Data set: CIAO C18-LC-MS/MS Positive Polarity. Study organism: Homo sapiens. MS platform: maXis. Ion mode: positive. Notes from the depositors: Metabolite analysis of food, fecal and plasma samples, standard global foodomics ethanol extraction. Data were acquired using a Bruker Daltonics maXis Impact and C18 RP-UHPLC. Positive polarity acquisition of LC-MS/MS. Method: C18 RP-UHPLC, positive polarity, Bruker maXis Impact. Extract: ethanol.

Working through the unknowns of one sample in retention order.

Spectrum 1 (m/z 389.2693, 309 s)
353.2482 Th / 9999
371.2591 Th / 6728 "C24H35O3+ loss of H2O"
335.2385 Th / 6367 "C24H31O+ loss of 3 H2O"
159.1177 Th / 4150 "C12H15+"
227.1442 Th / 3708 "C16H19O+"
157.1022 Th / 3696 "C12H13+"
355.2628 Th / 3481
199.1486 Th / 3418 "C15H19+"
145.1022 Th / 3322 "C11H13+"
211.1489 Th / 2866 "C16H19+"
354.2516 Th / 2707
229.1600 Th / 2658 "C16H21O+"
209.1331 Th / 2612 "C16H17+"
173.1341 Th / 2571 "C13H17+"
245.1545 Th / 2398 "C16H21O2+"
197.1337 Th / 2368 "C15H17+"
147.1181 Th / 2324 "C11H15+"
119.0866 Th / 2302 "C9H11+"
185.1335 Th / 2295 "C14H17+"
171.1177 Th / 2201 "C13H15+"
133.1026 Th / 2186 "C10H13+"
225.1644 Th / 2147 "C17H21+"
183.1175 Th / 2115 "C14H15+"
107.0869 Th / 2065 "C8H11+"
213.1648 Th / 2044 "C16H21+"
223.1502 Th / 1970
259.1704 Th / 1911 "C17H23O2+"
169.1021 Th / 1896 "C13H13+"
Assignment: Composition C24H37O4+; not identified further. Class: Steroids and steroid derivatives. Confidence 1.00.

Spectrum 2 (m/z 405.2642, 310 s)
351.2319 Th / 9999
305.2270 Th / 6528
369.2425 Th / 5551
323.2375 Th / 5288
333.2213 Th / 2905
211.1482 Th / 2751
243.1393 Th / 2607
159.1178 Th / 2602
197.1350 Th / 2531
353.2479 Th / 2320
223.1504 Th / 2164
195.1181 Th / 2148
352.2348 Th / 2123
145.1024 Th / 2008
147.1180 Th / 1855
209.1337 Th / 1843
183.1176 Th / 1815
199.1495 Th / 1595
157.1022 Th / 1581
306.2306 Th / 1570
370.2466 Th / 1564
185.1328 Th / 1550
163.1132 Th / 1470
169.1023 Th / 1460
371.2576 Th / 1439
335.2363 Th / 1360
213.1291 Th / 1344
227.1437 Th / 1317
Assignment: Composition C24H37O5+; not identified further. This scan alone may not settle the call.

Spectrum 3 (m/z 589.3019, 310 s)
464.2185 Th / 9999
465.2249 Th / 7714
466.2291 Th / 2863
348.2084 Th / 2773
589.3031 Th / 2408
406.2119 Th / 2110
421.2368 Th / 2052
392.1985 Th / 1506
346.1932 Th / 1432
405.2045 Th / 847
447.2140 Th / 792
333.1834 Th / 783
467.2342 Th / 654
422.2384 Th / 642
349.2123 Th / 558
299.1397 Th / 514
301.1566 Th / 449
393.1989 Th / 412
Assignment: C33H41N4O6+; most likely C33H40N4O6 as [M+H]+. No structure assigned.

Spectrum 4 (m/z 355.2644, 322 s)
235.1491 Th / 9999
143.0867 Th / 9013 "C11H11+"
145.1023 Th / 8119 "C11H13+"
183.1175 Th / 7450 "C14H15+"
157.1019 Th / 7123 "C12H13+"
245.1539 Th / 6879
225.1649 Th / 6362 "C17H21+"
297.1858 Th / 6191 "C20H25O2+ loss of C4H10"
209.1340 Th / 6181 "C16H17+"
253.1595 Th / 6127 "C18H21O+"
271.1709 Th / 5932 "C18H23O2+ loss of C6H12"
185.1337 Th / 5688 "C14H17+"
227.1447 Th / 5444 "C16H19O+"
353.2481 Th / 5200
317.2270 Th / 5170
169.1019 Th / 4848 "C13H13+"
171.1174 Th / 4763 "C13H15+"
197.1327 Th / 4223
196.1246 Th / 4160
199.1493 Th / 4065 "C15H19+"
335.2392 Th / 3525
170.1087 Th / 3261
210.1397 Th / 3220
285.1850 Th / 2983
236.1529 Th / 2534
211.1475 Th / 2386
249.1648 Th / 2116
155.0865 Th / 2107 "C12H11+"
Assignment: Composition C24H35O2+; not identified further. Possibly formed in the source. Confidence 0.92.

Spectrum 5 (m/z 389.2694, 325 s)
353.2479 Th / 9999
335.2377 Th / 9359
197.1340 Th / 4204 "C15H17+"
243.1387 Th / 3962 "C16H19O2+"
317.2276 Th / 3723 "C24H29+ loss of H8O4"
157.1026 Th / 3398 "C12H13+"
145.1025 Th / 3281 "C11H13+"
245.1549 Th / 3249 "C16H21O2+"
371.2592 Th / 3134 "C24H35O3+ loss of H2O"
227.1454 Th / 3020 "C16H19O+"
354.2510 Th / 2937
199.1490 Th / 2890 "C15H19+"
133.1022 Th / 2851 "C10H13+"
209.1327 Th / 2627
225.1647 Th / 2610 "C17H21+"
307.2437 Th / 2524 "C23H31+ loss of CH6O4"
143.0863 Th / 2477 "C11H11+"
211.1505 Th / 2423 "C16H19+"
185.1339 Th / 2345 "C14H17+"
235.1492 Th / 2259
336.2408 Th / 2224
271.1698 Th / 2213
159.1176 Th / 2204 "C12H15+"
171.1186 Th / 2113 "C13H15+"
229.1586 Th / 2032
147.1173 Th / 1979 "C11H15+"
183.1177 Th / 1836 "C14H15+"
175.1121 Th / 1643 "C12H15O+"
Assignment: Composition C24H37O4+; not identified further. Class: Steroids and steroid derivatives. Confidence 1.00.

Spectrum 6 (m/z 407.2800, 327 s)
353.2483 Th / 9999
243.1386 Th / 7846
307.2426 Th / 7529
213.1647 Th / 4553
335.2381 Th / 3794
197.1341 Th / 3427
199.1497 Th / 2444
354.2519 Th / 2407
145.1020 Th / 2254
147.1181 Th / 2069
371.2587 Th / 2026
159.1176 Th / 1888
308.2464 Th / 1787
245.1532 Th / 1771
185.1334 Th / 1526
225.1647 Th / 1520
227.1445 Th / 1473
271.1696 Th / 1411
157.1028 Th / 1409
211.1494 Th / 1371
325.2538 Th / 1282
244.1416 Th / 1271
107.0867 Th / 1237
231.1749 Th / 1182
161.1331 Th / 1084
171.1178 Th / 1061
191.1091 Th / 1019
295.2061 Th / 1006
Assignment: Composition C24H39O5+; not identified further.

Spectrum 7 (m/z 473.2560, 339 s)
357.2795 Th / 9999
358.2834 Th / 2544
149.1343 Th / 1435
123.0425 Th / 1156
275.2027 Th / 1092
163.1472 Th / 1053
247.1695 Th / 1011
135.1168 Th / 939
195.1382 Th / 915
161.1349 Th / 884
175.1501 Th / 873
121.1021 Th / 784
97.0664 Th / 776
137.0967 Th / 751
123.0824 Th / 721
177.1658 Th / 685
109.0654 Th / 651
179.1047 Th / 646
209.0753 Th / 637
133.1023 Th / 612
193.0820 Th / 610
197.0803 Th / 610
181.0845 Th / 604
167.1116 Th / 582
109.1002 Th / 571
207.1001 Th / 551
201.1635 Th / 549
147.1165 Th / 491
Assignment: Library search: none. No formula scored well. Low-mass fragments fit 149.1343 C11H17+, 133.1023 C10H13+, 109.0654 C7H9O+.

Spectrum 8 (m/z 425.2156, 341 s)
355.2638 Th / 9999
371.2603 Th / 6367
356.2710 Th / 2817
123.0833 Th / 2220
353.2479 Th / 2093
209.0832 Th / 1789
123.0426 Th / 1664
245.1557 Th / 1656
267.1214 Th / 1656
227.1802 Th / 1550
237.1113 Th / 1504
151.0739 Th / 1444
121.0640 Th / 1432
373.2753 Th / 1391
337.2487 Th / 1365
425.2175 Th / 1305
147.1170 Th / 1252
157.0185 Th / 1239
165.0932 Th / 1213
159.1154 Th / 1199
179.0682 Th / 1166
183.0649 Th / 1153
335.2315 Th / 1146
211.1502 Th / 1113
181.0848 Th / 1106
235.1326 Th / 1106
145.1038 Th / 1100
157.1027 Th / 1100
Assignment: Tentative composition C20H34NaO8+. The call may need more than this one scan. Some main peaks are unassigned, so the spectrum may be mixed.

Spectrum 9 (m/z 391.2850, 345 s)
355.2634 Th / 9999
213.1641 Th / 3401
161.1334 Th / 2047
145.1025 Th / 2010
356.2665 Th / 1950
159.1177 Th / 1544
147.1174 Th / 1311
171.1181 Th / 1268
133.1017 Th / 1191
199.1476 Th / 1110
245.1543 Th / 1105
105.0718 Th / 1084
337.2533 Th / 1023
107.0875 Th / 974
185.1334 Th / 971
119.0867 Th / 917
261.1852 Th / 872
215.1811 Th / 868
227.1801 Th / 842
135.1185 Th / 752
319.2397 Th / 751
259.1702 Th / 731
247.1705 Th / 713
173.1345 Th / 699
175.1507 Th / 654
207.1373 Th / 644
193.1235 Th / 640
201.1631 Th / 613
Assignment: Composition C24H39O4+; not identified further.

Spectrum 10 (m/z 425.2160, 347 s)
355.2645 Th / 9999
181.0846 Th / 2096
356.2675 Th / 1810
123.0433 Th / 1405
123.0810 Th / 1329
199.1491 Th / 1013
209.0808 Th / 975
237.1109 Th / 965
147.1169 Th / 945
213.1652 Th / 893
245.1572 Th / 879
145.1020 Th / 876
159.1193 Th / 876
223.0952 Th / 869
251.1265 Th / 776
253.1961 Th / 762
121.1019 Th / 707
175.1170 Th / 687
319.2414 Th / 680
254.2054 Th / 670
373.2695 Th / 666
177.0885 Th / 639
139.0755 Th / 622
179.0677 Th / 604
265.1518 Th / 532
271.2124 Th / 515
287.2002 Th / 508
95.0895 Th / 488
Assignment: Tentative composition C20H34NaO8+. The call may need more than this one scan. Some main peaks are unassigned, so the spectrum may be mixed.

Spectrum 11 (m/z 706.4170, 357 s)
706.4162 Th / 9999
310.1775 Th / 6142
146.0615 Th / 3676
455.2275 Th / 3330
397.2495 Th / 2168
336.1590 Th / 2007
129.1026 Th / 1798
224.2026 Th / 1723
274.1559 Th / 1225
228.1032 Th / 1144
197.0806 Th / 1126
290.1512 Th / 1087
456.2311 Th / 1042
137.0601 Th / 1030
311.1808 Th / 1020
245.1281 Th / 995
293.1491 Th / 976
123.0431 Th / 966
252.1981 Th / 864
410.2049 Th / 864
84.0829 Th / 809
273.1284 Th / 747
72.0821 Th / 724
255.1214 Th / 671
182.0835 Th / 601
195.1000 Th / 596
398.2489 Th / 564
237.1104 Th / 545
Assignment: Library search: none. No formula scored well. Low-mass fragments fit 72.0821 C4H10N+.

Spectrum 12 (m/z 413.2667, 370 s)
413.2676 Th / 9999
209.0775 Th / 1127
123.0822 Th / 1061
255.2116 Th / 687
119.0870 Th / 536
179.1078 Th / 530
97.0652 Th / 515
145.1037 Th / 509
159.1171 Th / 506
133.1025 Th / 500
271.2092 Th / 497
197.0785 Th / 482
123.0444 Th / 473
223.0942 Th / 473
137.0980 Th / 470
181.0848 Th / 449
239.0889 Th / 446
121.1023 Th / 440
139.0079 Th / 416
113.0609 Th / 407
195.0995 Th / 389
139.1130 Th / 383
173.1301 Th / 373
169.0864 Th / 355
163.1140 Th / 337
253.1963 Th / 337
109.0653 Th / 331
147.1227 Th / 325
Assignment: C24H38NaO4+; most likely C24H38O4 as [M+Na]+. No structure assigned.

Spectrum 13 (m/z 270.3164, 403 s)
270.3167 Th / 9999 "C18H40N+ (precursor)"
186.2224 Th / 2776 "C12H28N+ loss of C6H12"
187.2253 Th / 661
102.1294 Th / 387 "C6H16N+"
184.2089 Th / 219
109.0652 Th / 123
Assignment: Composition C18H40N+; not identified further. This scan alone may not settle the call. Confidence 0.97.

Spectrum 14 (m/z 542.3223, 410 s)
483.2498 Th / 9999 "C23H41NaO7P+ loss of C3H9N"
104.1078 Th / 4126 "C5H14NO+"
197.0781 Th / 2301
181.0853 Th / 2295 "C8H14NaO3+"
283.1159 Th / 2192
123.0433 Th / 2135
237.1102 Th / 2054
195.0991 Th / 1969
267.1232 Th / 1877
137.0596 Th / 1758
146.9811 Th / 1666
123.0812 Th / 1488
223.0942 Th / 1482
209.0782 Th / 1471
484.2455 Th / 1443 "C22H40NNaO7P+ loss of C4H10"
211.0953 Th / 1356 "C9H16NaO4+"
255.1214 Th / 1288
177.0887 Th / 1167
279.1201 Th / 1139
335.1779 Th / 1139 "C17H29NaO3P+"
295.1153 Th / 1122
295.1556 Th / 1122
97.0654 Th / 1059 "C6H9O+"
139.0747 Th / 1001 "C6H12NaO2+"
109.1035 Th / 984
251.1325 Th / 984
221.1181 Th / 950 "C13H17O3+"
205.0862 Th / 939
Assignment: Tentative composition C26H50NNaO7P+. Class: Glycerophospholipids. Confidence 0.79.

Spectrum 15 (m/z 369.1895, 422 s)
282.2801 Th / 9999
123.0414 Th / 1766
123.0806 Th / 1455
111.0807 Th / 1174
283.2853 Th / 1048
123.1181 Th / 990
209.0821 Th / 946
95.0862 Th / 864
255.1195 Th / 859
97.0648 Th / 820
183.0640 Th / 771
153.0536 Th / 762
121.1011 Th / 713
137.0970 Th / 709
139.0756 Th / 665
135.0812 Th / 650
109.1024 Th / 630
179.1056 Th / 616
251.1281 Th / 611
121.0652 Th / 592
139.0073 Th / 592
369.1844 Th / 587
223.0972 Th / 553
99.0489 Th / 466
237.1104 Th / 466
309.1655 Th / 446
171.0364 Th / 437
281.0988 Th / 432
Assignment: Tentative composition C19H29O7+. The call may need more than this one scan. Some main peaks are unassigned, so the spectrum may be mixed.

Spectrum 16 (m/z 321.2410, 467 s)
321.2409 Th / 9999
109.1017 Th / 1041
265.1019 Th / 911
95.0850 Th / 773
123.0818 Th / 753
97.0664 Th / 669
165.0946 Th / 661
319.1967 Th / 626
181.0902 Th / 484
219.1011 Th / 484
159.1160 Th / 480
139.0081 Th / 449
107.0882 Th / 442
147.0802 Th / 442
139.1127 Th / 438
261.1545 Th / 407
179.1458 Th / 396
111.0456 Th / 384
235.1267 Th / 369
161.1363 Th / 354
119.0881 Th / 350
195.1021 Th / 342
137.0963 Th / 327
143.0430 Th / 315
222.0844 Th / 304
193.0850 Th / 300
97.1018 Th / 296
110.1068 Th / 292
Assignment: Composition C18H34NaO3+; not identified further. Another ion of the same compound would help confirm this.

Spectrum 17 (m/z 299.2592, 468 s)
141.1285 Th / 9999 "C9H17O+"
81.0710 Th / 9862 "C6H9+"
95.0867 Th / 7973 "C7H11+"
123.1182 Th / 7040 "C9H15+"
109.1021 Th / 6264 "C8H13+"
71.0869 Th / 4121 "C5H11+"
107.0862 Th / 3928 "C8H11+"
133.1020 Th / 3481 "C10H13+"
97.1021 Th / 2807 "C7H13+"
79.0557 Th / 2788 "C6H7+"
147.1178 Th / 2529 "C11H15+"
91.0558 Th / 2352 "C7H7+"
67.0556 Th / 2041 "C5H7+"
83.0868 Th / 2027 "C6H11+"
119.0863 Th / 1963 "C9H11+"
121.1015 Th / 1849
245.2279 Th / 1767 "C18H29+ loss of 3 H2O"
253.2540 Th / 1638 "C17H33O+ loss of CH2O2"
161.1341 Th / 1581 "C12H17+"
93.0711 Th / 1509 "C7H9+"
105.0707 Th / 1345 "C8H9+"
169.1599 Th / 1165 "C11H21O+"
137.1342 Th / 1084 "C10H17+"
151.1135 Th / 1023 "C10H15O+"
135.1181 Th / 1020 "C10H15+"
235.2433 Th / 973 "C17H31+ loss of CH2O2 + H2O"
175.1492 Th / 968
69.0709 Th / 959 "C5H9+"
Assignment: Tentatively 10-Oxooctadecanoic acid, CCCCCCCCC(=O)CCCCCCCCC(=O)O (C18H34O3, [M+H]+). Class: Fatty Acyls. Confidence 0.65.
Chance of each structure for C18H34O3 [M+H]+: 10-Oxooctadecanoic acid, CCCCCCCCC(=O)CCCCCCCCC(=O)O: 0.65; something else: 0.35

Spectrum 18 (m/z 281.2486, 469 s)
81.0712 Th / 9999 "C6H9+"
95.0867 Th / 7094 "C7H11+"
107.0870 Th / 4301 "C8H11+"
79.0557 Th / 3686 "C6H7+"
71.0871 Th / 3383
109.1028 Th / 3291 "C8H13+"
93.0708 Th / 2888 "C7H9+"
91.0564 Th / 2661
97.1024 Th / 2541 "C7H13+"
105.0713 Th / 2370 "C8H9+"
83.0870 Th / 2335 "C6H11+"
123.1178 Th / 2021 "C9H15+"
147.1184 Th / 1855 "C11H15+"
121.1018 Th / 1756
119.0862 Th / 1672 "C9H11+"
133.1023 Th / 1372 "C10H13+"
69.0713 Th / 1335 "C5H9+"
161.1334 Th / 1263
123.0834 Th / 1221
97.0663 Th / 1211 "C6H9O+"
135.1184 Th / 1182 "C10H15+"
99.0819 Th / 980 "C6H11O+"
67.0554 Th / 934 "C5H7+"
137.1339 Th / 853 "C10H17+"
111.0816 Th / 846 "C7H11O+"
141.1293 Th / 842 "C9H17O+"
82.0745 Th / 732
137.0957 Th / 637
Assignment: Tentatively the lipid FA 18:1;O (C18H34O3, [M+H-H2O]+). Confidence 0.57.

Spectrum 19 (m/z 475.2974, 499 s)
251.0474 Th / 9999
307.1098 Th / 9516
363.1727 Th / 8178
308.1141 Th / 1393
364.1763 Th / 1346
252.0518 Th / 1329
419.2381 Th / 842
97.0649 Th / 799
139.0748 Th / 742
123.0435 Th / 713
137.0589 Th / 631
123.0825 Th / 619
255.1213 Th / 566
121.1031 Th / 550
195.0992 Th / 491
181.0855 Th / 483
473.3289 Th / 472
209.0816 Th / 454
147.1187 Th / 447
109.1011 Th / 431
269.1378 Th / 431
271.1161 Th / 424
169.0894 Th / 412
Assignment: Tentative composition C28H44O4P+. This scan alone may not settle the call.
